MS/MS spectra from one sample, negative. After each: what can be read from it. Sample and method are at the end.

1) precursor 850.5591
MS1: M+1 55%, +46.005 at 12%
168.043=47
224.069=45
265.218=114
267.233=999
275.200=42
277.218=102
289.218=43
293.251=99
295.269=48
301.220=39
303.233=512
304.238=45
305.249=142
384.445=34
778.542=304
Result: Best ion formula, uncertain: C47H81NO10P-. RT 9.6 min. Energy setting: 30.
Peaks: 305.249: C20H33O2- | 303.233: C20H31O2- | 289.218: C19H29O2- | 277.218: C18H29O2- | 267.233: C17H31O2- | 265.218: C17H29O2- | 224.069: C7H15NO5P- | 168.043: C4H11NO4P-

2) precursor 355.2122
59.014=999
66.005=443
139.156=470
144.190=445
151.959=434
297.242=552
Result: Best ion formula, uncertain: C19H31O6-. Some main peaks are unassigned, so the spectrum may be mixed. The spectrum may be mixed. RT 10.2 min. Energy setting: 30.

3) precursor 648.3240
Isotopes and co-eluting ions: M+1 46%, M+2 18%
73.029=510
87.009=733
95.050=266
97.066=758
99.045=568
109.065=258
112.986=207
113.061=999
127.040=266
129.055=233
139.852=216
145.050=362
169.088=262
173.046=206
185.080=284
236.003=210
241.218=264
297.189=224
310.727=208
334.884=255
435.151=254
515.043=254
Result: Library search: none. No formula scored well. RT 10.2 min. Energy setting: 30.

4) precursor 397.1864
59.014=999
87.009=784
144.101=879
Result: Best ion formula, uncertain: C20H29O8-. The spectrum may be mixed. RT 10.2 min. Energy setting: 30.
Peaks: 87.009: C3H3O3- | 59.014: C2H3O2-

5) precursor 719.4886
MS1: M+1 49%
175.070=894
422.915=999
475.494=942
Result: Best ion formula, uncertain: C38H72O10P-. Another ion of the same compound would help confirm this. RT 10.2 min. Energy setting: 30.

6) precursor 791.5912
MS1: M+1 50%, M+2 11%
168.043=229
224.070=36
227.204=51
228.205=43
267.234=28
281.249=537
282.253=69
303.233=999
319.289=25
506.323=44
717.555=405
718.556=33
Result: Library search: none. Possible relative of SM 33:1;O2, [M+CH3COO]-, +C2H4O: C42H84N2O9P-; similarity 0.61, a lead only. No formula scored well. RT 10.4 min. Energy setting: 30.

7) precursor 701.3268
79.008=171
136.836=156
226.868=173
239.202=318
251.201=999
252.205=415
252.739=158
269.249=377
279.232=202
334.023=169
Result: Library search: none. No formula scored well. RT 10.6 min. Energy setting: 30.

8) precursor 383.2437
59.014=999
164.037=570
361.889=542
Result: Best ion formula, uncertain: C21H35O6-. The spectrum may be mixed. RT 10.6 min. Energy setting: 30.

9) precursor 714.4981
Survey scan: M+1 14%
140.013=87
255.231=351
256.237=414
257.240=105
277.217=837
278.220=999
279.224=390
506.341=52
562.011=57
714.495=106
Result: Best ion formula, uncertain: C39H71NO8P-. What was isolated is the M+2 isotope of that ion. RT 10.7 min. Energy setting: 30.

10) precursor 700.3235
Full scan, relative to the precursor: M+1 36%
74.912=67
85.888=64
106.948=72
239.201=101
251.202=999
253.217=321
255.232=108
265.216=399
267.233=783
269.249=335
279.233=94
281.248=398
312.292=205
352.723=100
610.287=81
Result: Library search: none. Formula candidates: C39H46N3O9- 0.42. RT 10.9 min. Energy setting: 30.

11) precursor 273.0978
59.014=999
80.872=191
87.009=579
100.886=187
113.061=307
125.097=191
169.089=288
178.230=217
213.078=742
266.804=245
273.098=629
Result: Ion formula C12H17O7-; adduct and structure open. A better scan would help confirm this. The spectrum may be mixed. RT 11.0 min. Energy setting: 30.
Peaks: 273.098: precursor | 125.097: C8H13O- | 113.061: C6H9O2- | 87.009: C3H3O3- | 59.014: C2H3O2-

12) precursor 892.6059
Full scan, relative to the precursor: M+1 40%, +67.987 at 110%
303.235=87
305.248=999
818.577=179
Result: Ion C50H87NO10P-, likely [M+CH3COO]- of C48H84NO8P; structure open. RT 11.0 min. Energy setting: 30.
Peaks: 305.248: C20H33O2-

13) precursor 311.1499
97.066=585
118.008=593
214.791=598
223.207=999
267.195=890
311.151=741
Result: Best ion formula, uncertain: C16H23O6-. Another ion of the same compound would help confirm this. The spectrum may be mixed. RT 11.2 min. Energy setting: 30.

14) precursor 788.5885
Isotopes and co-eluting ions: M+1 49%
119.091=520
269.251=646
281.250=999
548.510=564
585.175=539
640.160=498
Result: Best ion formula, uncertain: C43H82NO11-. Some main peaks are unassigned, so the spectrum may be mixed. RT 11.7 min. Energy setting: 30.

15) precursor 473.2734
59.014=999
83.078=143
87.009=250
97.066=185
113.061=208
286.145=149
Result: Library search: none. No formula scored well. The spectrum may be mixed. RT 11.9 min. Energy setting: 30.

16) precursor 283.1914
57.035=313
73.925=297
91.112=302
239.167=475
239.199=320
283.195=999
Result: Ion formula C16H27O4-; adduct and structure open. A better scan would help confirm this. The spectrum may be mixed. RT 12.0 min. Energy setting: 30.

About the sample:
Species: Caenorhabditis elegans
MS platform: Thermo Orbitrap ID-X Tribrid
Study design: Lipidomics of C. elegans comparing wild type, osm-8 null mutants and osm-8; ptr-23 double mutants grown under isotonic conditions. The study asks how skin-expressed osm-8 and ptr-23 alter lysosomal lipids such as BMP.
Material: whole worms (day 1 adults)
Time: day 1 adult
Method: negative mode lipidomics, C18
Medium: NGM plates with OP50, 51 mM NaCl
Genotype: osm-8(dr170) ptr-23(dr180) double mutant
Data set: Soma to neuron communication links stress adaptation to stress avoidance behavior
